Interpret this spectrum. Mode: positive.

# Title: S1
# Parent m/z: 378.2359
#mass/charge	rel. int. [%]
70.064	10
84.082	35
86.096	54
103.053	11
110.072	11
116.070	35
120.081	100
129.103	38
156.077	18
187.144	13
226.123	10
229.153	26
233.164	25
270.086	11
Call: Small ions: 129.103 C6H13N2O+, 120.081 C8H10N+, 116.070 C5H10NO2+, 103.053 C8H7+, 86.096 C5H12N+. Often a marker: 120.081 (phenylalanine immonium), 86.096 (leucine or isoleucine immonium); isomers are possible. Retention 3.7 min.

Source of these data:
Sample origin: Homo sapiens
Acquired on: maXis
Method: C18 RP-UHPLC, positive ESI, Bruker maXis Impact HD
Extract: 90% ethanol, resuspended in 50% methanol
Material: feces (swab extract)
Title: feeding study
